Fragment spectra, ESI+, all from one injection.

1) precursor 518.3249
86.097 6 C5H12N+
121.094 4
184.075 100 C5H15NO4P+
185.076 11
400.086 3
415.020 4
449.219 3
502.266 4
516.309 12
518.327 52 C26H49NO7P+ precursor
Assignment: Tentatively the lipid LPC 18:3 (C26H48NO7P, [M+H]+). (p = 0.58). Retention time: 7.5 min.

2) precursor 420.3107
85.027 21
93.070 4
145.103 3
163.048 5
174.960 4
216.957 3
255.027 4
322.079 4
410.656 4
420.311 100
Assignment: Tentative composition C25H42NO4+. Retention time: 7.5 min.

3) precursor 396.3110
85.029 20 C4H5O2+
111.116 1
144.104 2
147.114 1
161.133 1 C12H17+
217.199 1
235.204 1
337.234 1
355.185 1
396.312 100 C23H42NO4+ precursor
Assignment: Tentative composition C23H42NO4+. This ion alone may not settle the call. (p = 0.54). Retention time: 7.6 min.

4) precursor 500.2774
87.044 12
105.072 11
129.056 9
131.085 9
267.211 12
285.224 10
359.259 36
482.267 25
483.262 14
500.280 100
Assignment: Tentative composition C25H43NO7P+. Retention time: 7.6 min.

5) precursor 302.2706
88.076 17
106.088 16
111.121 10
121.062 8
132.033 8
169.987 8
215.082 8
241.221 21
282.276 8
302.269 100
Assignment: Ion formula C17H36NO3+; adduct and structure open. A better scan would help confirm this. Retention time: 7.6 min.

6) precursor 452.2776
173.036 8 C7H10O3P+
282.290 9
311.205 7
311.258 100 C19H35O3+ (C2H8NO4P lost)
312.266 17
313.267 12
406.241 7
434.262 44
435.295 8
452.277 100 C21H43NO7P+ precursor
Assignment: Tentative composition C21H43NO7P+. Class: Glycerophospholipids. (p = 0.74). Retention time: 7.6 min.

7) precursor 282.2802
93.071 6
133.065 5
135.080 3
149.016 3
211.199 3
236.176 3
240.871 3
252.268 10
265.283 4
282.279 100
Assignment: Tentative composition C18H36NO+. Retention time: 7.7 min.

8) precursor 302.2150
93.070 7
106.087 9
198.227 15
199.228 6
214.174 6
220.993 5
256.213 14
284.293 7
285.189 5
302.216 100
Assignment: Precursor loses NH3 to 285.189. Fragments with one fitting formula: 106.087 C4H12NO2+, 93.070 C7H9+. Retention time: 7.8 min.

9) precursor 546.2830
88.040 28 C3H6NO2+
106.050 37 C3H8NO3+
173.020 18
184.073 98 C5H15NO4P+
287.238 19 C20H31O+
361.273 100
362.278 25
528.274 38 C26H43NO8P+ (H2O lost)
544.342 46
546.283 91 C26H45NO9P+ precursor
Assignment: Ion formula C26H45NO9P+; adduct and structure open. Class: Glycerophospholipids. (p = 0.97). Retention time: 7.9 min.

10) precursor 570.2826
88.040 16 C3H6NO2+
104.108 24 C5H14NO+
106.050 17 C3H8NO3+
173.022 11 C3H10O6P+
184.074 89 C5H15NO4P+
385.274 40
386.278 10
552.272 12 C28H43NO8P+ (H2O lost)
568.339 100
570.283 45 C28H45NO9P+ precursor
Assignment: Ion formula C28H45NO9P+; adduct and structure open. Class: Glycerophospholipids. (p = 0.96). Retention time: 7.9 min.

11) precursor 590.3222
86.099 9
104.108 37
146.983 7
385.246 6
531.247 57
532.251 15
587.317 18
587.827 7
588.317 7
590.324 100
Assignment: Tentative composition C30H50NNaO7P+. A better scan would help confirm this. Retention time: 8.0 min.

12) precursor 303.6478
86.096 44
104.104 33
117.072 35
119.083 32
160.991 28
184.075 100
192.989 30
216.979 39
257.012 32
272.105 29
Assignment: Fragments with one fitting formula: 86.096 C5H12N+. Retention time: 8.0 min.

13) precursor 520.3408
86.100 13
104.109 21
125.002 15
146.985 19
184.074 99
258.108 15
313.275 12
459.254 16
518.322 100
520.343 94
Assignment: Ion formula C26H51NO7P+; adduct and structure open. A better scan would help confirm this. Retention time: 8.1 min.

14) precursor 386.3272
85.028 24 C4H5O2+
127.076 2 C7H11O2+
144.104 3
167.007 3
225.228 2
235.931 2
327.250 8
341.140 2
384.732 2
386.328 100 C22H44NO4+ precursor
Assignment: Tentative composition C22H44NO4+. Class: Fatty Acyls. (p = 0.79). Retention time: 8.2 min.

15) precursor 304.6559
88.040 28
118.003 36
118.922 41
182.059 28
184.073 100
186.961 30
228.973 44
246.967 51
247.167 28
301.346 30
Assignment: Fragments with one fitting formula: 88.040 C3H6NO2+. Retention time: 8.2 min.

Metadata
Species: Mus musculus
Acquired on: maXis
Run details: material: placenta
Project: CalTech murine model autism study
Tags: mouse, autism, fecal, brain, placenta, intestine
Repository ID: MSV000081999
